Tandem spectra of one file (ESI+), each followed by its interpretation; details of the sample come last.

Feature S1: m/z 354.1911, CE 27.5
354.1909	999 C18H28NO6+ (precursor)
192.1382	567 C12H18NO+ loss of C6H10O5
163.0389	395 C9H7O3+ loss of C9H21NO3
148.1120	160 C10H14N+
135.0441	67 C8H7O2+
145.0284	50 C9H5O2+
117.0337	34 C8H5O+
87.0447	33 C4H7O2+
193.1418	32
113.0600	29 C6H9O2+
85.0291	24 C4H5O2+
89.0392	21
73.0292	20
157.0860	19
Assignment: Tentative composition C18H28NO6+.

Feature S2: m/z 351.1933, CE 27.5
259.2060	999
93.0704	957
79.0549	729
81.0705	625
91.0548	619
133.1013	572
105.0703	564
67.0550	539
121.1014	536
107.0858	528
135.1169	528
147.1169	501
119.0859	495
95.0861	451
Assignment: Low-mass fragments fit 147.1169 C11H15+, 135.1169 C10H15+, 133.1013 C10H13+, 121.1014 C9H13+, 119.0859 C9H11+, 107.0858 C8H11+, 105.0703 C8H9+, 95.0861 C7H11+, 93.0704 C7H9+, 91.0548 C7H7+. Commonly read as 91.0548 (benzyl or tropylium), though other structures fit.

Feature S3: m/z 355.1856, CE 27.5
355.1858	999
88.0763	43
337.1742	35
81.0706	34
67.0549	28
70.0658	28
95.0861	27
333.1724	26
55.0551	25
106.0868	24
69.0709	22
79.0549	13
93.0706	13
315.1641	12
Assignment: Low-mass fragments fit 106.0868 C4H12NO2+, 95.0861 C7H11+, 88.0763 C4H10NO+, 79.0549 C6H7+.

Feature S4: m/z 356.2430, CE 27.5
188.0893	999
133.1017	323 C10H13+
97.0654	287 C6H9O+
91.0549	231 C7H7+
156.0632	191
107.0859	185 C8H11+
119.0860	180 C9H11+
105.0704	179 C8H9+
81.0706	177 C6H9+
79.0549	174 C6H7+
151.1120	160 C10H15O+
109.1013	141 C8H13+
93.0704	139 C7H9+
312.2506	131
Assignment: Tentative composition C19H34NO5+.

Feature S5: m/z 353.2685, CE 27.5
261.2213	999 C18H29O+ loss of C3H8O3
81.0706	942 C6H9+
67.0550	910 C5H7+
95.0860	740 C7H11+
93.0704	609 C7H9+
79.0549	558 C6H7+
107.0859	385 C8H11+
243.2104	344 C18H27+ loss of C3H10O4
121.1015	290 C9H13+
109.1015	276 C8H13+
91.0547	241 C7H7+
149.1326	232 C11H17+
135.1169	228 C10H15+
131.0856	219 C10H11+
Assignment: Tentatively the lipid MG 18:3 (C21H36O4, [M+H]+).

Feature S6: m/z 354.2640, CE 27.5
83.0499	999 C5H7O+
133.1014	852 C10H13+
151.1119	770 C10H15O+
81.0706	715 C6H9+
67.0552	684 C5H7+
109.1015	506 C8H13+
91.0549	455 C7H7+
107.0861	430 C8H11+
105.0702	412 C8H9+
197.1530	350
93.0704	318 C7H9+
79.0548	308 C6H7+
95.0860	288 C7H11+
55.0550	267 C4H7+
Assignment: Likely formula C20H32O4 ([M+NH4]+, ion C20H36NO4+).

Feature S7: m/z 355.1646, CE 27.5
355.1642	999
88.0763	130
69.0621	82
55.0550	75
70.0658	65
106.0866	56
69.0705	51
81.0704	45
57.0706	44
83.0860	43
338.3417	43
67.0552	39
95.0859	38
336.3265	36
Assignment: Low-mass fragments fit 106.0866 C4H12NO2+, 95.0859 C7H11+, 88.0763 C4H10NO+, 83.0860 C6H11+, 81.0704 C6H9+, 69.0705 C5H9+.

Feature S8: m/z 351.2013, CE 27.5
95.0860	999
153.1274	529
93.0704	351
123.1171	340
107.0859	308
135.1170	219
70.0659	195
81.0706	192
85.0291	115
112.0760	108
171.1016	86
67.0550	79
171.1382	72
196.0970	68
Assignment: Low-mass fragments fit 171.1382 C10H19O2+, 171.1016 C9H15O3+, 153.1274 C10H17O+, 135.1170 C10H15+, 123.1171 C9H15+, 112.0760 C6H10NO+, 107.0859 C8H11+, 95.0860 C7H11+, 93.0704 C7H9+, 85.0291 C4H5O2+.

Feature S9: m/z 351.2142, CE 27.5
351.2139	999 C18H32NaO5+ (precursor)
93.0703	19 C7H9+
79.0547	16 C6H7+
81.0705	16 C6H9+
292.2270	15
105.0701	14 C8H9+
67.0548	12 C5H7+
91.0547	11 C7H7+
95.0861	9 C7H11+
107.0863	9 C8H11+
119.0860	8 C9H11+
131.0855	8 C10H11+
259.2055	8 C18H27O+ loss of H5NaO4
333.2002	8
Assignment: Tentative composition C18H32NaO5+. The call may need more than this one scan.

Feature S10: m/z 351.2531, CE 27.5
259.2057	999 C18H27O+ loss of C3H8O3
93.0704	878 C7H9+
79.0549	729 C6H7+
351.2540	716 C21H35O4+ (precursor)
81.0705	568 C6H9+
107.0860	549 C8H11+
105.0703	543 C8H9+
91.0548	522 C7H7+
119.0858	480 C9H11+
67.0551	462 C5H7+
133.1013	449 C10H13+
135.1169	427 C10H15+
147.1169	418 C11H15+
121.1014	402 C9H13+
Assignment: Likely formula C21H34O4 ([M+H]+, ion C21H35O4+).

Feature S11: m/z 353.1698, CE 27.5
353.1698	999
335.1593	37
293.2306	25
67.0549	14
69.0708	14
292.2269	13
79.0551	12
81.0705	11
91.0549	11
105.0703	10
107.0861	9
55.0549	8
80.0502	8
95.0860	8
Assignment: Neutral losses: H2O to 335.1593. Low-mass fragments fit 107.0861 C8H11+, 105.0703 C8H9+, 95.0860 C7H11+, 91.0549 C7H7+, 81.0705 C6H9+. Commonly read as 91.0549 (benzyl or tropylium), though other structures fit.

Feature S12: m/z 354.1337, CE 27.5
354.1334	999 C20H20NO5+ (precursor)
103.0546	441 C8H7+
107.0495	228 C7H7O+
206.0811	216 C11H12NO3+ loss of C9H8O2
79.0549	208 C6H7+
131.0492	154 C9H7O+
310.2373	145
118.0654	131 C8H8N+
266.1174	77 C17H16NO2+ loss of C3H4O3
146.0599	61 C9H8NO+
174.0549	40 C10H8NO2+ loss of C10H12O3
105.0703	31 C8H9+
294.1130	25 C18H16NO3+ loss of C2H4O2
322.1083	21 C19H16NO4+ loss of CH4O
Assignment: Tentative composition C20H20NO5+.

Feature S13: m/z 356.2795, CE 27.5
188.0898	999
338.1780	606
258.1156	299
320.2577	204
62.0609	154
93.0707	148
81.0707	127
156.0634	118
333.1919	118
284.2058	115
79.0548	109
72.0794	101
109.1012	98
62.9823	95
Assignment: Likely formula C20H37NO4 ([M+H]+, ion C20H38NO4+).

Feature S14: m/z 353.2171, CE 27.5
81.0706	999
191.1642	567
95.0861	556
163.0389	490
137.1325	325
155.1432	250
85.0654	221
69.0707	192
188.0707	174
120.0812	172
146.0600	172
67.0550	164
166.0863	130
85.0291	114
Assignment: Neutral losses: C6H10O5 to 191.1642. Low-mass fragments fit 155.1432 C10H19O+, 146.0600 C9H8NO+, 137.1325 C10H17+, 120.0812 C8H10N+, 95.0861 C7H11+, 85.0654 C5H9O+. Commonly read as 120.0812 (phenylalanine immonium), though other structures fit.

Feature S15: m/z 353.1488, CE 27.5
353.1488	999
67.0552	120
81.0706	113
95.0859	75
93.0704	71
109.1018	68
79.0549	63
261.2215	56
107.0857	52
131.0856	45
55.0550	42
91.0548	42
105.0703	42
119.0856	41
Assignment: Low-mass fragments fit 131.0856 C10H11+, 119.0856 C9H11+, 109.1018 C8H13+, 107.0857 C8H11+, 105.0703 C8H9+, 95.0859 C7H11+, 93.0704 C7H9+, 91.0548 C7H7+, 79.0549 C6H7+. Commonly read as 91.0548 (benzyl or tropylium), though other structures fit.
